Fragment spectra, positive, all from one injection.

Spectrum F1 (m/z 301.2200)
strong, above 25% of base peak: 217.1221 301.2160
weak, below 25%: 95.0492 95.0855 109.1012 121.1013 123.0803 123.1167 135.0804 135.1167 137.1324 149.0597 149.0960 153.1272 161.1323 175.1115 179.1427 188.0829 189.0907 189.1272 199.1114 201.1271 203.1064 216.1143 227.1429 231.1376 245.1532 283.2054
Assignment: Low-mass fragments fit 95.0855 C7H11+. RT = 1316 s

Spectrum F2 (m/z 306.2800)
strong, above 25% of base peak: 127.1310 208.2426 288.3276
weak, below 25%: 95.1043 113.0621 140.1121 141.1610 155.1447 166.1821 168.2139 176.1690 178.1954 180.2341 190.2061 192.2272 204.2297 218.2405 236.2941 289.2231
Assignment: The ion is C20H36NO+. A better scan would help confirm this. Some main peaks are unassigned, so the spectrum may be mixed. RT = 1327 s

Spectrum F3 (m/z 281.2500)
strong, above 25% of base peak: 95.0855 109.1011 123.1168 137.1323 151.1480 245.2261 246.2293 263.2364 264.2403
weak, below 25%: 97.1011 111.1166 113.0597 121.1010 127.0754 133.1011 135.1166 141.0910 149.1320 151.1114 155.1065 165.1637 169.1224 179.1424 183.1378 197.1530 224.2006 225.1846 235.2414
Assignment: No annotation. RT = 1333 s

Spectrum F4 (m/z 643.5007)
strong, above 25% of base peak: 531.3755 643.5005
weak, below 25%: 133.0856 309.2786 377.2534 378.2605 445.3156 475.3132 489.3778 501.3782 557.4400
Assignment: Reads as inorganic or metal-containing ion. A better scan would help confirm this. RT = 1343 s

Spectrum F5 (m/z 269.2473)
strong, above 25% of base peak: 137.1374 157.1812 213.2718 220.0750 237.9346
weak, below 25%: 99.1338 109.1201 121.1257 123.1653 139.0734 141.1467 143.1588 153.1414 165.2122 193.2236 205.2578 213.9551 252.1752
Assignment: The ion is C17H33O2+. A better scan would help confirm this. Some main peaks are unassigned, so the spectrum may be mixed. RT = 1350 s

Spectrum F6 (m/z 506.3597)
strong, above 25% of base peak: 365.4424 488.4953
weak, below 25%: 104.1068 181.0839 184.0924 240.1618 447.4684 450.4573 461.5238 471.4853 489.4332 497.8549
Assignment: Best ion formula, uncertain: C26H53NO6P+. RT = 1352 s

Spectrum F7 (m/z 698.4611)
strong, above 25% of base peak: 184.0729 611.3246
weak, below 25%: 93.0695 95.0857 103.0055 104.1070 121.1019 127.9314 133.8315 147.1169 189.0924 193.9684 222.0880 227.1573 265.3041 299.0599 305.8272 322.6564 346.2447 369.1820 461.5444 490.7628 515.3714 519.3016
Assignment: Low-mass fragments fit 121.1019 C9H13+, 104.1070 C5H14NO+, 95.0857 C7H11+. RT = 1355 s

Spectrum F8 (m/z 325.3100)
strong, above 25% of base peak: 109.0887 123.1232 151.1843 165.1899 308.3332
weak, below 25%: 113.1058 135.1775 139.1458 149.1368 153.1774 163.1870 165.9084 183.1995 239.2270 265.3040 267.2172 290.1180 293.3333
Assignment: Best ion formula, uncertain: C21H41O2+. A better scan would help confirm this. Some main peaks are unassigned, so the spectrum may be mixed. RT = 1368 s

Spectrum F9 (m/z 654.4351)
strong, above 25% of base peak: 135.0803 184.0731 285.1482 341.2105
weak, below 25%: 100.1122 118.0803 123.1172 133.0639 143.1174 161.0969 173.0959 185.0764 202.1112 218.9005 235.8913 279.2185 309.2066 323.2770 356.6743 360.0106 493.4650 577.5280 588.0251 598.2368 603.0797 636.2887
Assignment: Best ion formula, uncertain: C39H60NO7+. RT = 1370 s.
Peak formulas, by exact mass: 123.1172 C9H15+; 133.0639 C9H9O+; 135.0803 C9H11O+; 161.0969 C11H13O+; 173.0959 C12H13O+; 184.0731 C9H12O4+•; 285.1482 C18H21O3+; 309.2066 C18H29O4+; 341.2105 C22H29O3+

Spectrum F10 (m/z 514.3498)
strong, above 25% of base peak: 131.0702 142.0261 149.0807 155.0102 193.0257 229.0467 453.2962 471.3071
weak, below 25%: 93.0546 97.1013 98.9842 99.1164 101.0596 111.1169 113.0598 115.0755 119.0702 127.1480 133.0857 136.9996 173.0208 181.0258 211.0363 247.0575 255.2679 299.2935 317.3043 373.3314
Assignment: Best ion formula, uncertain: C24H53NO8P+. RT = 1379 s.
Peak formulas, by exact mass: 93.0546 C3H9O3+; 97.1013 C7H13+; 98.9842 H4O4P+; 99.1164 C7H15+; 113.0598 C6H9O2+; 115.0755 C6H11O2+; 131.0702 C6H11O3+; 136.9996 C3H6O4P+; 149.0807 C6H13O4+; 155.0102 C3H8O5P+; 173.0208 C3H10O6P+; 181.0258 C5H10O5P+; 193.0257 C6H10O5P+; 211.0363 C6H12O6P+; 229.0467 C6H14O7P+; 247.0575 C6H16O8P+; 299.2935 C19H39O2+; 373.3314 C22H45O4+ loss of C2H8NO4P; 453.2962 C22H46O7P+ loss of C2H7NO; 471.3071 C22H48O8P+ loss of C2H5N

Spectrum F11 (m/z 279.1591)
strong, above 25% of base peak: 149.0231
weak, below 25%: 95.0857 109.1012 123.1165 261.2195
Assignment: Tentatively Dibutyl phthalate, CCCCOC(=O)c1ccccc1C(=O)OCCCC or a related isomer (C16H22O4, [M+H]+). Likely class: Benzene and substituted derivatives. RT = 1380 s.
Peak formulas, by exact mass: 149.0231 C8H5O3+ loss of C8H18O
Ranked candidates for C16H22O4 [M+H]+: Dibutyl phthalate, CCCCOC(=O)c1ccccc1C(=O)OCCCC (0.52); Diisobutyl phthalate, CC(C)COC(=O)c1ccccc1C(=O)OCC(C)C (0.07); MEHP, CCCCC(CC)COC(=O)c1ccccc1C(=O)O (0.05); none of these (0.36)

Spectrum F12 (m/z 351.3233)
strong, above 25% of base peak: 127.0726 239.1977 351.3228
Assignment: Likely formula C19H38N6 ([M+H]+, ion C19H39N6+). RT = 1384 s.
Peak formulas, by exact mass: 239.1977 C11H23N6+ loss of C8H16; 351.3228 C19H39N6+ precursor
Ranked candidates for C19H38N6 [M+H]+: CC(C)(C)CC(C)(C)Nc1nc(N)nc(NC(C)(C)CC(C)(C)C)n1 (in silico) (0.16); 2-N,4-N-bis(2-ethylhexyl)-1,3,5-triazine-2,4,6-triamine, CCCCC(CC)CNc1nc(N)nc(NCC(CC)CCCC)n1 (0.03); none of these (0.81)

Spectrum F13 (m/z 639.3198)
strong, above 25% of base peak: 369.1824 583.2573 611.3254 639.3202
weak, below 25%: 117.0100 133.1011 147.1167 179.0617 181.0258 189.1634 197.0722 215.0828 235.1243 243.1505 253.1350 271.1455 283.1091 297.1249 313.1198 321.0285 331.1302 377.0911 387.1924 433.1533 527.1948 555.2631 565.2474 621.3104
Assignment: Precursor loses CO to 611.3254, C4H8 to 583.2573. Low-mass fragments fit 133.1011 C10H13+. Formula candidates: C33H53O8P2+, score 0.42. RT = 1386 s

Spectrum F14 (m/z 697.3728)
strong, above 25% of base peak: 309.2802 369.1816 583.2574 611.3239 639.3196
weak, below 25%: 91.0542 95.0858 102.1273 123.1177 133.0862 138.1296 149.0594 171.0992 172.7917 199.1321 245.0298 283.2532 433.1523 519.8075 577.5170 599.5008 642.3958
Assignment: Low-mass fragments fit 133.0862 C6H13O3+, 123.1177 C9H15+, 102.1273 C6H16N+, 95.0858 C7H11+, 91.0542 C7H7+. RT = 1393 s

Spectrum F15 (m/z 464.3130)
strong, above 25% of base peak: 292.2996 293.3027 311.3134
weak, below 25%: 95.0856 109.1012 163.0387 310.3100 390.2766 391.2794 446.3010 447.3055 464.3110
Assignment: The ion is C23H47NO6P+. RT = 1394 s

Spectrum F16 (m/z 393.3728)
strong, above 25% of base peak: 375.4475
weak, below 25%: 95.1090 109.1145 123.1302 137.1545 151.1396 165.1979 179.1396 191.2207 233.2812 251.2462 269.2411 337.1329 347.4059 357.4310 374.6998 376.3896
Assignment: Best ion formula, uncertain: C26H49O2+. A better scan would help confirm this. Some main peaks are unassigned, so the spectrum may be mixed. RT = 1408 s

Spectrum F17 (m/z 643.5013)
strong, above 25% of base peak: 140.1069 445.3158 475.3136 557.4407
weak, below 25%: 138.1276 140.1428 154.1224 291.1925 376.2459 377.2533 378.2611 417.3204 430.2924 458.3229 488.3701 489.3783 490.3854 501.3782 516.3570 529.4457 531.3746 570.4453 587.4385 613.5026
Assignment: Reads as inorganic or metal-containing ion. A better scan would help confirm this. RT = 1411 s

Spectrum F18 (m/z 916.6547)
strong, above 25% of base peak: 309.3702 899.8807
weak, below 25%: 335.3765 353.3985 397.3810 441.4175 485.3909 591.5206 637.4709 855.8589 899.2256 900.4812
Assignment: Best ion formula, uncertain: C46H94NO16+. A better scan would help confirm this. Some main peaks are unassigned, so the spectrum may be mixed. RT = 1429 s

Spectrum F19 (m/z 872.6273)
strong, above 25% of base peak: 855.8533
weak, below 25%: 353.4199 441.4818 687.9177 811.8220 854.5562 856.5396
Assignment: The ion is C44H90NO15+. A better scan would help confirm this. Some main peaks are unassigned, so the spectrum may be mixed. RT = 1447 s

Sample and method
Source: Homo sapiens
MS platform: LTQ Orbitrap Velos
Preparation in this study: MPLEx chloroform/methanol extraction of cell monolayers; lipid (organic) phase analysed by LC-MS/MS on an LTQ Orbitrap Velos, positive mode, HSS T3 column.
Treatment: mock infection
Time: 48 h
Material: primary human airway epithelial cells
Method: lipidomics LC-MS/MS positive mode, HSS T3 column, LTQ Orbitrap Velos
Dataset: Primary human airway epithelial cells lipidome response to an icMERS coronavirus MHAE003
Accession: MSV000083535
